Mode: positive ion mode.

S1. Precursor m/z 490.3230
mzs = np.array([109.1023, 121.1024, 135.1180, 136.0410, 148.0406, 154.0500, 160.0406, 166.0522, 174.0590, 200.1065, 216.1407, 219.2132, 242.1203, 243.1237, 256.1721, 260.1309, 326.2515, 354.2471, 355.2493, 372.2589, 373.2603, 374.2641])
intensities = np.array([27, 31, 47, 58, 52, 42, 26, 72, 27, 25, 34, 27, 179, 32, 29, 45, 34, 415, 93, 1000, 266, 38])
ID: Likely formula C28H43NO6 ([M+H]+, ion C28H44NO6+). Some main peaks are unassigned, so the spectrum may be mixed. RT 8.6 min.

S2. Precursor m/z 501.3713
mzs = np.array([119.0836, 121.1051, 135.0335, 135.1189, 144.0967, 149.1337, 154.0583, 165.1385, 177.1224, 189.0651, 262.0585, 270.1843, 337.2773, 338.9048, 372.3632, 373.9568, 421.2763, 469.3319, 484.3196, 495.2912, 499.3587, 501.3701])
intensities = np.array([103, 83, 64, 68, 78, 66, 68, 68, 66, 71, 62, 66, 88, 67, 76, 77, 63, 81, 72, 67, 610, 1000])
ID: Small ions: 149.1337 C11H17+. No formula scored well. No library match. RT 9.8 min.

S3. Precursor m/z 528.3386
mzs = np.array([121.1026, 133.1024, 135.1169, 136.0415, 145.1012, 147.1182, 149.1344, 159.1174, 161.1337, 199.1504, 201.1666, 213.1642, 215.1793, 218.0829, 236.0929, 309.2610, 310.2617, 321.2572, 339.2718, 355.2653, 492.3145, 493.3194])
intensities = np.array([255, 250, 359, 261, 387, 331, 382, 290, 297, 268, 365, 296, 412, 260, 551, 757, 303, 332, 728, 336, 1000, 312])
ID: Likely formula C31H45NO6 ([M+H]+, ion C31H46NO6+). Class: Steroids and steroid derivatives. Estimated probability 0.90. RT 8.3 min.
Annotated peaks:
- 121.1026 C9H13+
- 133.1024 C10H13+
- 135.1169 C10H15+
- 145.1012 C11H13+
- 147.1182 C11H15+
- 149.1344 C11H17+
- 159.1174 C12H15+
- 161.1337 C12H17+
- 199.1504 C15H19+
- 213.1642 C16H21+
- 215.1793 C16H23+
- 218.0829 C12H12NO3+
- 236.0929 C12H14NO4+
- 309.2610 C23H33+
- 321.2572 C24H33+
- 339.2718 C24H35O+
- 355.2653 C24H35O2+
- 492.3145 C31H42NO4+ (2 H2O lost)
Candidates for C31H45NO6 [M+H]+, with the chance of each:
- CC(CCC(=O)Nc1ccc(O)c(C(=O)O)c1)C1CCC2C3CCC4CC(O)CCC4(C)C3CC(O)C12C (in silico), p=15%
- CC(CCC(=O)Nc1ccc(O)c(C(=O)O)c1)C1CCC2C3C(O)CC4CC(O)CCC4(C)C3CCC12C, p=6%
- not listed, p=79%

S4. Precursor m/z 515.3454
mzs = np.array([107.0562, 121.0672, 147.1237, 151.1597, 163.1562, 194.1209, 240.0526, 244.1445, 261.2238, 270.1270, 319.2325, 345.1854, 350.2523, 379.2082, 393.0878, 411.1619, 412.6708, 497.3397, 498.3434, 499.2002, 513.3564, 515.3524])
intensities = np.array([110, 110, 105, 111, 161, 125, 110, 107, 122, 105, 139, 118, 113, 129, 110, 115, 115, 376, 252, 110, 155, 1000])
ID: Mass differences fit H2O to 497.3397. Small ions: 163.1562 C6H19N4O+, 147.1237 C5H15N4O+. No formula scored well. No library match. RT 9.4 min.

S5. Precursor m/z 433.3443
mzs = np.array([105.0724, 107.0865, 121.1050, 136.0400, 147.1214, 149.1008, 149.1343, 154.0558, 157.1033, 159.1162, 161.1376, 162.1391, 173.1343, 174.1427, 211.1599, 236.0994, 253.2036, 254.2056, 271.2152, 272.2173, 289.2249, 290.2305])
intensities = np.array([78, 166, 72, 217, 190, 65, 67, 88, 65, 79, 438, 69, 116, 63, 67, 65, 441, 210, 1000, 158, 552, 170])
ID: Small ions: 149.1343 C11H17+, 107.0865 C8H11+. No formula scored well. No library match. RT 10.0 min.

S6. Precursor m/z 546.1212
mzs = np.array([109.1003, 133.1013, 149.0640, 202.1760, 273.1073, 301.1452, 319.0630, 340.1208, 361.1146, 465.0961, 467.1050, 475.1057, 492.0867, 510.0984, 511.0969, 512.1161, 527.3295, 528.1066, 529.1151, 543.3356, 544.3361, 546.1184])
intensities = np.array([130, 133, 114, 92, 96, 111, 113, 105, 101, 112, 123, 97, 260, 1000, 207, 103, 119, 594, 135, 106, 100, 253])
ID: Mass differences fit 2 H2O to 510.0984, 3 H2O to 492.0867. No formula scored well. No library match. RT 8.7 min.

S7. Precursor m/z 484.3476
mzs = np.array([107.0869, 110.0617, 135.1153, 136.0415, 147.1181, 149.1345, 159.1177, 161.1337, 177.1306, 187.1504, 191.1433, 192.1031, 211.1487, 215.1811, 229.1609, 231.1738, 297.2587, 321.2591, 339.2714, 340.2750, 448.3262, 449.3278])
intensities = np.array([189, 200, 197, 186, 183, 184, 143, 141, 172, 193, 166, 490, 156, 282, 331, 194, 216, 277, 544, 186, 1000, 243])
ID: Best ion formula, uncertain: C30H46NO4+. A better scan would help confirm this. Estimated probability 0.70. RT 8.5 min.
Annotated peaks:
- 107.0869 C8H11+
- 110.0617 C6H8NO+
- 135.1153 C10H15+
- 147.1181 C11H15+
- 149.1345 C11H17+
- 159.1177 C12H15+
- 161.1337 C12H17+
- 187.1504 C14H19+
- 191.1433 C13H19O+
- 192.1031 C11H14NO2+
- 211.1487 C16H19+
- 215.1811 C16H23+
- 229.1609 C16H21O+
- 231.1738 C16H23O+
- 297.2587 C22H33+
- 321.2591 C24H33+
- 339.2714 C24H35O+
- 448.3262 C30H42NO2+ (2 H2O lost)

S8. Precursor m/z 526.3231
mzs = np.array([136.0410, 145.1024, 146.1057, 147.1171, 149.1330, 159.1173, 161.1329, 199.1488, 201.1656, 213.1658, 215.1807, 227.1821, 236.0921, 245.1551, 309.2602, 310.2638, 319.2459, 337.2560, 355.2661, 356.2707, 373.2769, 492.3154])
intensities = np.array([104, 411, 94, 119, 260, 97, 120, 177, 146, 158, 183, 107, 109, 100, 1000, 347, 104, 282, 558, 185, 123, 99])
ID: No formula scored well. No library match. RT 8.3 min.

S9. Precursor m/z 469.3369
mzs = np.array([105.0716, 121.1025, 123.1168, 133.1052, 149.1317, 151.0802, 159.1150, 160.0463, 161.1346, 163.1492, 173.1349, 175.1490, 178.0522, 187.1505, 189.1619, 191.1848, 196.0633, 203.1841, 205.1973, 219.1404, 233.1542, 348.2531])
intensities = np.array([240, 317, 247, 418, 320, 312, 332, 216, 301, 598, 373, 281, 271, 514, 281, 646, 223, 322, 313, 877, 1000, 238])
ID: Best ion formula, uncertain: C30H45O4+. A better scan would help confirm this. Estimated probability 0.73. RT 9.0 min.
Annotated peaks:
- 105.0716 C8H9+
- 121.1025 C9H13+
- 123.1168 C9H15+
- 149.1317 C11H17+
- 161.1346 C12H17+
- 163.1492 C12H19+
- 175.1490 C13H19+
- 187.1505 C14H19+
- 189.1619 C14H21+
- 205.1973 C15H25+
- 219.1404 C14H19O2+
- 233.1542 C15H21O2+

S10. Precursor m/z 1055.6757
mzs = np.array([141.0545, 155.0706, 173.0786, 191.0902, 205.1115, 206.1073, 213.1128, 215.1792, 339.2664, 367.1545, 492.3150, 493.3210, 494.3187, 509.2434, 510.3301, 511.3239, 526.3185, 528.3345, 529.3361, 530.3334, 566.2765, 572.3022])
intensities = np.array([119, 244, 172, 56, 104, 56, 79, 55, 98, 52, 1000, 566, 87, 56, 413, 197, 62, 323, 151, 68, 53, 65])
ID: Best ion formula, uncertain: C56H99N2O12S2+. A better scan would help confirm this. Estimated probability 0.69. RT 8.9 min.
Annotated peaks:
- 141.0545 C7H9O3+
- 155.0706 C8H11O3+
- 213.1128 C11H17O4+
- 215.1792 C16H23+

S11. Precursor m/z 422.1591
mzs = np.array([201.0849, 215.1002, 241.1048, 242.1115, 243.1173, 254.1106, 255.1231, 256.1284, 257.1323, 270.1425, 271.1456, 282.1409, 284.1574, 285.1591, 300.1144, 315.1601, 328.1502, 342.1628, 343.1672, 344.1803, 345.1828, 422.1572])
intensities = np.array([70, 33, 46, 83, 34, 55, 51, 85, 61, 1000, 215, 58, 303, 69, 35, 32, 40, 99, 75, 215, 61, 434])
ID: [M+H]+ of C20H24FN3O4S; a weak lead is CC(C)c1nc(N(C)S(C)(=O)=O)nc(-c2ccc(F)cc2)c1C=CC1OCCO1 or something close to it. A better scan would help confirm this. Estimated probability 0.52. RT 8.5 min.
Annotated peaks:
- 344.1803 C19H23FN3O2+ (CH2O2S lost)
- 422.1572 C20H25FN3O4S+ precursor

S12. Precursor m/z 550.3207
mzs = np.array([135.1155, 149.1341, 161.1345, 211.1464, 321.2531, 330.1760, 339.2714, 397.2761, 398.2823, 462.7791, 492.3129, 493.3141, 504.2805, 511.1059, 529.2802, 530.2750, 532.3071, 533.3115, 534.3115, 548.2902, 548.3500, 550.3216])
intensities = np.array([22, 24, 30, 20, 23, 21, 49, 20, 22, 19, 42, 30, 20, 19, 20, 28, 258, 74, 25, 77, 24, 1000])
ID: Mass differences fit H2O to 532.3071. Small ions: 149.1341 C11H17+. Candidate ion formulas, none certain: C33H44NO6+ 0.32. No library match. RT 8.8 min.

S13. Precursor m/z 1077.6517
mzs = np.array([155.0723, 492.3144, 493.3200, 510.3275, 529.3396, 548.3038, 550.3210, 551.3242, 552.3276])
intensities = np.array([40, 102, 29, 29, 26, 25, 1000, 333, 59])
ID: Best ion formula, uncertain: C62H90N2NaO12+. Some main peaks are unassigned, so the spectrum may be mixed. RT 8.8 min.

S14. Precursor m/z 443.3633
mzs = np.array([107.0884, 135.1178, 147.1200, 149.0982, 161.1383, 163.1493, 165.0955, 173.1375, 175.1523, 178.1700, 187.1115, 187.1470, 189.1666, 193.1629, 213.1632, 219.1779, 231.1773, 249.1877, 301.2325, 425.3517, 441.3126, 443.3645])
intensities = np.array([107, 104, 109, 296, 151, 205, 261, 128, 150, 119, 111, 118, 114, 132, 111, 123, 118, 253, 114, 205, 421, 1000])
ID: Mass differences fit H2O to 425.3517. Small ions: 163.1493 C12H19+, 135.1178 C10H15+. No formula scored well. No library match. RT 9.5 min.

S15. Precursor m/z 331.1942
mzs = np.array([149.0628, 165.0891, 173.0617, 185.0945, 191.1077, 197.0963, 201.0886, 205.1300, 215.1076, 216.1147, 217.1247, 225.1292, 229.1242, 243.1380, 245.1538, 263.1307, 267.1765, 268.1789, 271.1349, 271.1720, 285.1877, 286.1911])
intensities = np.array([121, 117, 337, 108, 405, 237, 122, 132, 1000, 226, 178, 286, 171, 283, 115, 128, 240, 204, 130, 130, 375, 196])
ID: [M+H]+ of C20H26O4; best candidate, uncertain: Carnosol, CC(C)c1cc2c(c(O)c1O)C13CCCC(C)(C)C1CC2OC3=O. Class: Prenol lipids. Estimated probability 0.62. RT 8.6 min.
Annotated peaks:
- 173.0617 C11H9O2+
- 185.0945 C13H13O+
- 191.1077 C12H15O2+
- 197.0963 C14H13O+
- 215.1076 C14H15O2+
- 217.1247 C14H17O2+
- 225.1292 C16H17O+
- 229.1242 C15H17O2+
- 243.1380 C16H19O2+ (C4H8O2 lost)
- 245.1538 C16H21O2+ (C4H6O2 lost)
- 263.1307 C15H19O4+ (C5H8 lost)
- 267.1765 C19H23O+ (CH2O2 + H2O lost)
- 271.1349 C17H19O3+ (C3H8O lost)
- 271.1720 C18H23O2+ (C2H4O2 lost)
- 285.1877 C19H25O2+ (CH2O2 lost)
Candidates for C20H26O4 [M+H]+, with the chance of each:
- Carnosol, CC(C)c1cc2c(c(O)c1O)C13CCCC(C)(C)C1CC2OC3=O, p=62%
- CC(C)c1cc2c(c(O)c1O)C1C3CCC(C)(C)C1CC2OC3=O, p=5%
- CC(C)c1cc(O)c2c(c1O)C1CC3C(C)(C)CCCC23C(=O)O1, p=4%
- CC(C)C1=CC(=O)C2=C(CCC3C(C)(C)CCCC23C(=O)O)C1=O, p=3%
- not listed, p=26%

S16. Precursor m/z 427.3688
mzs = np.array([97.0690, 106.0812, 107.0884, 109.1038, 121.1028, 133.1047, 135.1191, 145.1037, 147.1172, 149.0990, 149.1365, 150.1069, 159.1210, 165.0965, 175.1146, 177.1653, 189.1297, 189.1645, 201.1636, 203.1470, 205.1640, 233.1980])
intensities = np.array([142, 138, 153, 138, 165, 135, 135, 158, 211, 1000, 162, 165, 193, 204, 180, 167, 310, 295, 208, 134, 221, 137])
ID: Small ions: 121.1028 C9H13+. No formula scored well. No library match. RT 9.5 min.

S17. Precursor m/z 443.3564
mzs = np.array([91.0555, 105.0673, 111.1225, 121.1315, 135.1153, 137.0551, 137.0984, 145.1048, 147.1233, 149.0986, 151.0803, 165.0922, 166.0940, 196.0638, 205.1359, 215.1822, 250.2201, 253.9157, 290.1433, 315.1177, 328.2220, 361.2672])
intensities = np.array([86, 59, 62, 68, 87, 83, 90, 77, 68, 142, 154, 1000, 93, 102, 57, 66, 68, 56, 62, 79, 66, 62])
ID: Best ion formula, uncertain: C29H47O3+. A better scan would help confirm this. Estimated probability 0.83. RT 8.9 min.
Annotated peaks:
- 91.0555 C7H7+
- 135.1153 C10H15+
- 165.0922 C10H13O2+
- 215.1822 C16H23+

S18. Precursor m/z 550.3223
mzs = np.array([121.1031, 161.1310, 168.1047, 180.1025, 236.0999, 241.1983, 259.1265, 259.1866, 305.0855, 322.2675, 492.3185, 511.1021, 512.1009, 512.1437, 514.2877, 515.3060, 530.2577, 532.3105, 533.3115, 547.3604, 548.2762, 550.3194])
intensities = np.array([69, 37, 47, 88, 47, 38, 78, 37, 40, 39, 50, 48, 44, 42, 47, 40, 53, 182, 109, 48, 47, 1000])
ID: Best ion formula, uncertain: C28H49NNaO6S+. This ion alone may not settle the call. Estimated probability 0.75. RT 8.2 min.
Annotated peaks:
- 121.1031 C9H13+
- 180.1025 C10H14NO2+
- 241.1983 C15H29S+
- 305.0855 C14H18NaO4S+
- 492.3185 C28H46NO4S+ (H3NaO2 lost)
- 532.3105 C28H47NNaO5S+ (H2O lost)
- 550.3194 C28H49NNaO6S+ precursor

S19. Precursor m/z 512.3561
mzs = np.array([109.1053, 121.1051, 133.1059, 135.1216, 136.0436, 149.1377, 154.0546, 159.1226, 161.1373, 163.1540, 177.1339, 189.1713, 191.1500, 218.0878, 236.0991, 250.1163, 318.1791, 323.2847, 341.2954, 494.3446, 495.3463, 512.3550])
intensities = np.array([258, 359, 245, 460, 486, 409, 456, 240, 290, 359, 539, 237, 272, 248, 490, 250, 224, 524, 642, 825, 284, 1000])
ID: Mass differences fit H2O to 494.3446. Small ions: 163.1540 C6H19N4O+. No formula scored well. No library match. RT 10.0 min.

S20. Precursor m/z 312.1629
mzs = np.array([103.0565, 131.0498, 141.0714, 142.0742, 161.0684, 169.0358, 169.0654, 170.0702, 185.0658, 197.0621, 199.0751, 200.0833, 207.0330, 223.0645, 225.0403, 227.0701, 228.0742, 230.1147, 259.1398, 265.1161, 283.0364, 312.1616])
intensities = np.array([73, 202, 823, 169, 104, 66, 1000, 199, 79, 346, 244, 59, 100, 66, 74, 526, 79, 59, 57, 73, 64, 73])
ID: Best ion formula, uncertain: C19H22NO3+. A better scan would help confirm this. Estimated probability 0.86. RT 8.5 min.
Annotated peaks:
- 131.0498 C9H7O+
- 141.0714 C11H9+
- 169.0654 C12H9O+
- 197.0621 C13H9O2+
- 199.0751 C13H11O2+
- 227.0701 C14H11O3+ (C5H11N lost)
- 312.1616 C19H22NO3+ precursor

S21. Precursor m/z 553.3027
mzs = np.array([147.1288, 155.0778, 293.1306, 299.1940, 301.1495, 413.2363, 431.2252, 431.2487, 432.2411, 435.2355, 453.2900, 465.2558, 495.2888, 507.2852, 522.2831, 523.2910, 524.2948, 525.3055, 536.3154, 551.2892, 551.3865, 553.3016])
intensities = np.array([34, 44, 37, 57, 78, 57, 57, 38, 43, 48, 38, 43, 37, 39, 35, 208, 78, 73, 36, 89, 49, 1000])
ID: Mass differences fit CO to 525.3055, CH2O to 523.2910. No formula scored well. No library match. RT 10.0 min.

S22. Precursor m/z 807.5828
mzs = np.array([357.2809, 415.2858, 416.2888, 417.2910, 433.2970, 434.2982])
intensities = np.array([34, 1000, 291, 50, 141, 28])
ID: Best ion formula, uncertain: C48H80NaO8+. A better scan would help confirm this. Estimated probability 0.56. RT 8.4 min.

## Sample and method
Sample origin: Homo sapiens
Mass spectrometer: maXis
Study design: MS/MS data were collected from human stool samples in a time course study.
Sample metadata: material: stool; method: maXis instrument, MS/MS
Study: Human Stool Study from Human Stool
